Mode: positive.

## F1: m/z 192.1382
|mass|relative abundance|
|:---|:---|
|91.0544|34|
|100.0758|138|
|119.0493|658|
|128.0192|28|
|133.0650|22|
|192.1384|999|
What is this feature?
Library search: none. Formula: undetermined. By mass alone: 100.0758 C5H10NO+, 91.0544 C7H7+. It comes off at 7.4 min.

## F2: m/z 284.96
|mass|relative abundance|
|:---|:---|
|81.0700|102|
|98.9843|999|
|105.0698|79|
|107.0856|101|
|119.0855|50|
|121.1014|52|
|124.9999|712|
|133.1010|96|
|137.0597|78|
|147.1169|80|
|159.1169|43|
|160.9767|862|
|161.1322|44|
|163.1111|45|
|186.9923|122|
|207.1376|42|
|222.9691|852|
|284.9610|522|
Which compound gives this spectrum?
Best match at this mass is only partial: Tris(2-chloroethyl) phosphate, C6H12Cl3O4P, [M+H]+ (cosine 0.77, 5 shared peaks). Formula: undetermined. By mass alone: 81.0700 C6H9+. It comes off at 7.5 min.

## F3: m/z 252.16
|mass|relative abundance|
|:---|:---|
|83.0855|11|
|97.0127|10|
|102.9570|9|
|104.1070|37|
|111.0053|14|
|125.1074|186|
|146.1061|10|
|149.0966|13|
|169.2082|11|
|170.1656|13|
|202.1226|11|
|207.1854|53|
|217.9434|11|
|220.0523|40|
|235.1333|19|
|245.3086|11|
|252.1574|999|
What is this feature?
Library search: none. Formula: undetermined. By mass alone: 170.1656 C9H20N3+, 149.0966 C10H13O+, 104.1070 C5H14NO+, 83.0855 C6H11+. Possible markers: 104.1070 (choline). It comes off at 7.5 min.

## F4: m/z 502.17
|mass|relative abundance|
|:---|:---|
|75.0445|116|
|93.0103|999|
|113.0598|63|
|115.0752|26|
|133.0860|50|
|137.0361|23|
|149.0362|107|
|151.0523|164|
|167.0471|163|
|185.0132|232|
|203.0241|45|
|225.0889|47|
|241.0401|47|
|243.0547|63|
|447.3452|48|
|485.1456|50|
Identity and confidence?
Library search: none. Formula: undetermined. By mass alone: 113.0598 C6H9O2+, 75.0445 C3H7O2+. It comes off at 7.5 min.

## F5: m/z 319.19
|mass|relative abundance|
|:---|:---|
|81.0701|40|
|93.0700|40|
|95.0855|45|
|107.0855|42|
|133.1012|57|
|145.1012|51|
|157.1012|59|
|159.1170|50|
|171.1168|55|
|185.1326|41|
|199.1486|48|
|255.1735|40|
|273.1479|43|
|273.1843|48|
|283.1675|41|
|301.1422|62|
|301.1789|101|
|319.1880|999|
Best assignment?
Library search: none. Formula: undetermined. By mass alone: 171.1168 C13H15+, 159.1170 C12H15+, 157.1012 C12H13+, 145.1012 C11H13+, 133.1012 C10H13+, 107.0855 C8H11+, 95.0855 C7H11+, 93.0700 C7H9+, 81.0701 C6H9+. It comes off at 7.6 min.

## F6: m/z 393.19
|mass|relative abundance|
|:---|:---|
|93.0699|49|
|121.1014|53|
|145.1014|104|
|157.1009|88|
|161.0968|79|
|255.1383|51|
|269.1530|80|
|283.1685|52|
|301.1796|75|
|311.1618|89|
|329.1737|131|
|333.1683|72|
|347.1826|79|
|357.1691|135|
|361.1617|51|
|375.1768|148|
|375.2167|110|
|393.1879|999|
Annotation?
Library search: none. Formula: undetermined. By mass alone: 157.1009 C12H13+, 145.1014 C11H13+, 121.1014 C9H13+, 93.0699 C7H9+. It comes off at 7.6 min.

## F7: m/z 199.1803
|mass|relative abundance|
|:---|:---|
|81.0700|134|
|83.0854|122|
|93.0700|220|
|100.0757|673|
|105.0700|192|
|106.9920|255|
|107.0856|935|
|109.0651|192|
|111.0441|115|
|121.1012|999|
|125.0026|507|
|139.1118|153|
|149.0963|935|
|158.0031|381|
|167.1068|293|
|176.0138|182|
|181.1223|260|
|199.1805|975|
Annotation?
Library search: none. Formula: undetermined. By mass alone: 139.1118 C9H15O+, 100.0757 C5H10NO+, 83.0854 C6H11+, 81.0700 C6H9+. It comes off at 7.6 min.

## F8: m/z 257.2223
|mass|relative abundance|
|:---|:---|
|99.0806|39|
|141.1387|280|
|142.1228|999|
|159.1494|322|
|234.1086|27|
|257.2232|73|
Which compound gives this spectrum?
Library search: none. Formula: undetermined. By mass alone: 159.1494 C8H19N2O+, 142.1228 C8H16NO+, 141.1387 C8H17N2+. It comes off at 7.6 min.

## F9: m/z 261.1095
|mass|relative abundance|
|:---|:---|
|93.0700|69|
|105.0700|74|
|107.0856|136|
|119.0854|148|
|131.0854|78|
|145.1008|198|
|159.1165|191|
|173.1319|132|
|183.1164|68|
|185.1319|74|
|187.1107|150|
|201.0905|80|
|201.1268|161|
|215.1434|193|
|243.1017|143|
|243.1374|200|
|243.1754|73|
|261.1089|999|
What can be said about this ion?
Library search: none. Formula: undetermined. By mass alone: 159.1165 C12H15+, 145.1008 C11H13+, 131.0854 C10H11+, 119.0854 C9H11+, 107.0856 C8H11+, 105.0700 C8H9+, 93.0700 C7H9+. It comes off at 7.7 min.

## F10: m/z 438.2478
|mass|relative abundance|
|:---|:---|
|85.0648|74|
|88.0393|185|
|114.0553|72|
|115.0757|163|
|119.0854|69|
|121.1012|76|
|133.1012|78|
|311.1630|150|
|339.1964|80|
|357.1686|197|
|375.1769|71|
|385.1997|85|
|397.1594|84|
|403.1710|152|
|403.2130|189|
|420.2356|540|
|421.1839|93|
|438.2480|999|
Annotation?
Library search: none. Formula: undetermined. By mass alone: 133.1012 C10H13+, 121.1012 C9H13+, 119.0854 C9H11+, 115.0757 C6H11O2+, 114.0553 C5H8NO2+, 88.0393 C3H6NO2+, 85.0648 C5H9O+. It comes off at 7.7 min.

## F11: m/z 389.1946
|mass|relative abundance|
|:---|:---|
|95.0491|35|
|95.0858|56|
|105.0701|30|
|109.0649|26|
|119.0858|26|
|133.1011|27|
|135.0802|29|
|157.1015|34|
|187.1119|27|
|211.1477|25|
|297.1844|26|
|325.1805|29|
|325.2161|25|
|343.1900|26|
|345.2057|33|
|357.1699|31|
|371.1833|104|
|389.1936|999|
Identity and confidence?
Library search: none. Formula: undetermined. By mass alone: 157.1015 C12H13+, 135.0802 C9H11O+, 133.1011 C10H13+, 119.0858 C9H11+, 109.0649 C7H9O+, 105.0701 C8H9+, 95.0858 C7H11+, 95.0491 C6H7O+. It comes off at 7.7 min.

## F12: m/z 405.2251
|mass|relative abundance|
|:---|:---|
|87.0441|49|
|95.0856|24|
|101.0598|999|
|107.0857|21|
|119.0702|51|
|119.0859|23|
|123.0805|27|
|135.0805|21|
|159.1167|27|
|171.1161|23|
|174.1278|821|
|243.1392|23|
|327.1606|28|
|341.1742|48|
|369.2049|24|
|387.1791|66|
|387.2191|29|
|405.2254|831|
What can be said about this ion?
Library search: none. Formula: undetermined. By mass alone: 174.1278 C12H16N+, 119.0702 C5H11O3+, 101.0598 C5H9O2+. It comes off at 7.8 min.

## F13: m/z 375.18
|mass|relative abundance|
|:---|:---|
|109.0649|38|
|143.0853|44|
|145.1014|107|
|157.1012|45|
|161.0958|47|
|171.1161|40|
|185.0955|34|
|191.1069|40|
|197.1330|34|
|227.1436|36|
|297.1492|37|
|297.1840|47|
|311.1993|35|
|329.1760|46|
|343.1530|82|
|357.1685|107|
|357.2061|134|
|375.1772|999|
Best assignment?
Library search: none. Formula: undetermined. By mass alone: 157.1012 C12H13+, 145.1014 C11H13+, 143.0853 C11H11+, 109.0649 C7H9O+. It comes off at 7.8 min.

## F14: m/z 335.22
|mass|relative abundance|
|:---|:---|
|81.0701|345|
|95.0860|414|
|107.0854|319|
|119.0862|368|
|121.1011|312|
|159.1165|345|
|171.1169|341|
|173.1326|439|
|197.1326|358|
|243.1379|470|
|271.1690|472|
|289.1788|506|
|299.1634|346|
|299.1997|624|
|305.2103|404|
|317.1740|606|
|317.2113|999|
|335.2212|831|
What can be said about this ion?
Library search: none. Formula: undetermined. By mass alone: 173.1326 C13H17+, 171.1169 C13H15+, 159.1165 C12H15+, 121.1011 C9H13+, 119.0862 C9H11+, 107.0854 C8H11+, 95.0860 C7H11+, 81.0701 C6H9+. It comes off at 7.8 min.

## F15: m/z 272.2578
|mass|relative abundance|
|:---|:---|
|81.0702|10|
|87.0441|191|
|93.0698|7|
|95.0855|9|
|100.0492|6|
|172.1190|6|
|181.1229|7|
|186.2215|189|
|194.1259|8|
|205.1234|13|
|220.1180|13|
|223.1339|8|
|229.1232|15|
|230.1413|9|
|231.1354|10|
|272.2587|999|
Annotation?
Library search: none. Formula: undetermined. By mass alone: 87.0441 C4H7O2+. It comes off at 7.8 min.

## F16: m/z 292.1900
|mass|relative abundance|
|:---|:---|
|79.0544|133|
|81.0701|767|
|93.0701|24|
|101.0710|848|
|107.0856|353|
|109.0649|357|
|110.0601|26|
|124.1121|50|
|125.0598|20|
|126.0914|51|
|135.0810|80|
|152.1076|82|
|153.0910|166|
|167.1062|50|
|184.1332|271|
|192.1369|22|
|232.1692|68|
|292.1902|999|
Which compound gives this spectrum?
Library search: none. Formula: undetermined. By mass alone: 152.1076 C9H14NO+, 135.0810 C9H11O+, 126.0914 C7H12NO+, 124.1121 C8H14N+, 109.0649 C7H9O+, 107.0856 C8H11+, 101.0710 C4H9N2O+, 81.0701 C6H9+, 79.0544 C6H7+. It comes off at 7.8 min.

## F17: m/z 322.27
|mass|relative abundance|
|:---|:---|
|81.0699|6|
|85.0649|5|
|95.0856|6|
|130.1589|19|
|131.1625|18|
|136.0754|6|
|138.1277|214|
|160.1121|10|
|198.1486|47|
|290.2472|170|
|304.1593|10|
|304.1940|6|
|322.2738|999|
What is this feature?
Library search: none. Formula: undetermined. By mass alone: 130.1589 C8H20N+. It comes off at 7.8 min.

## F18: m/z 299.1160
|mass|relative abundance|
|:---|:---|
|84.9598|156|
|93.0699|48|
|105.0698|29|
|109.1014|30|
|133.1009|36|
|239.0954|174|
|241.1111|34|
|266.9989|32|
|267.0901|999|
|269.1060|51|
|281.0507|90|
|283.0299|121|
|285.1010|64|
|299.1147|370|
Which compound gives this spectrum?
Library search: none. Formula: undetermined. It comes off at 8.0 min.

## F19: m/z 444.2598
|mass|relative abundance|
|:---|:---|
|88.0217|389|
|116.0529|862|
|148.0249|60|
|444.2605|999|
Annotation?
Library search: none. Formula: undetermined. It comes off at 8.0 min.

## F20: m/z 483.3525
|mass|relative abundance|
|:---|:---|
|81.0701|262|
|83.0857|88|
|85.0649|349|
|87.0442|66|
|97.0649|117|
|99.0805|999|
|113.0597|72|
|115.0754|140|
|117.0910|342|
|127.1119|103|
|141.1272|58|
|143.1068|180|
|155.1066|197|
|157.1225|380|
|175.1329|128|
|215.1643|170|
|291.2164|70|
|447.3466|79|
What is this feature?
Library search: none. Formula: undetermined. By mass alone: 157.1225 C9H17O2+, 155.1066 C9H15O2+, 143.1068 C8H15O2+, 141.1272 C9H17O+, 127.1119 C8H15O+, 117.0910 C6H13O2+, 115.0754 C6H11O2+, 113.0597 C6H9O2+, 99.0805 C6H11O+, 97.0649 C6H9O+, 87.0442 C4H7O2+, 85.0649 C5H9O+, 83.0857 C6H11+, 81.0701 C6H9+. It comes off at 8.0 min.

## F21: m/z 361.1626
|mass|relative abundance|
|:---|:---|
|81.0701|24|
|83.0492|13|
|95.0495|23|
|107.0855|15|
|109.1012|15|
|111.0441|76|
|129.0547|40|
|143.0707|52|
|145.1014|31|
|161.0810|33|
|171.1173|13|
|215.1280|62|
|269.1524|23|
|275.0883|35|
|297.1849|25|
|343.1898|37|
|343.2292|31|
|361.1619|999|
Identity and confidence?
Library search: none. Formula: undetermined. By mass alone: 171.1173 C13H15+, 161.0810 C7H13O4+, 145.1014 C11H13+, 143.0707 C7H11O3+, 129.0547 C6H9O3+, 111.0441 C6H7O2+, 109.1012 C8H13+, 107.0855 C8H11+, 95.0495 C6H7O+, 83.0492 C5H7O+, 81.0701 C6H9+. It comes off at 8.0 min.

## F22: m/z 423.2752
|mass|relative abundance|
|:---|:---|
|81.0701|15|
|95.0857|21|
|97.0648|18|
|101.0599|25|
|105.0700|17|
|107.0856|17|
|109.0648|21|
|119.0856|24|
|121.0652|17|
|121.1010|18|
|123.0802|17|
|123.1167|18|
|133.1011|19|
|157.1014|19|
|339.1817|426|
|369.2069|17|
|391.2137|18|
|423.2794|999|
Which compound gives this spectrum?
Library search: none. Formula: undetermined. By mass alone: 119.0856 C9H11+, 101.0599 C5H9O2+. It comes off at 8.1 min.

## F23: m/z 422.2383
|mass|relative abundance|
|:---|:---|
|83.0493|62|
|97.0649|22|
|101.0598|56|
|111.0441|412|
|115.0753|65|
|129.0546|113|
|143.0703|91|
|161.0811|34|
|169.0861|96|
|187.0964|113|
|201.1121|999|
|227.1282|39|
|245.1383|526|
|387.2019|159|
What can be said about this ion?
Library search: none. Formula: undetermined. By mass alone: 143.0703 C7H11O3+, 129.0546 C6H9O3+, 115.0753 C6H11O2+, 111.0441 C6H7O2+, 101.0598 C5H9O2+, 83.0493 C5H7O+. It comes off at 8.2 min.

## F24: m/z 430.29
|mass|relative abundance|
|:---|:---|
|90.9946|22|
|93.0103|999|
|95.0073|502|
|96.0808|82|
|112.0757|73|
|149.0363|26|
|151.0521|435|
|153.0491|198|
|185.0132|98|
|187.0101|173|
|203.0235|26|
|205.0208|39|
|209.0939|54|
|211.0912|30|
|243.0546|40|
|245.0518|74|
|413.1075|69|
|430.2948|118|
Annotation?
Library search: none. Formula: undetermined. By mass alone: 112.0757 C6H10NO+, 96.0808 C6H10N+. It comes off at 8.2 min.

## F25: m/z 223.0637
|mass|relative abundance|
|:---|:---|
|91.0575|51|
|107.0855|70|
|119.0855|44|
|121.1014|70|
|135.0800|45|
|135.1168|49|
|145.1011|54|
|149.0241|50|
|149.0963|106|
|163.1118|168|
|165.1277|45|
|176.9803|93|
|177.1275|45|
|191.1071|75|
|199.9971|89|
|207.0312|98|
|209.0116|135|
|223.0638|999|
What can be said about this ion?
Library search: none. Formula: undetermined. By mass alone: 119.0855 C9H11+, 107.0855 C8H11+. It comes off at 8.2 min.

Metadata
Source given for the study: environmental samples
Acquired on: Q Exactive
Study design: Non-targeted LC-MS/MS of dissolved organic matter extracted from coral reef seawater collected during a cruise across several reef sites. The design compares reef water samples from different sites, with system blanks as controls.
Setting: coral reef
Material: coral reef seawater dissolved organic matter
Extract: PPL solid phase extraction
Study: Coral Reef DOM - HRAMP
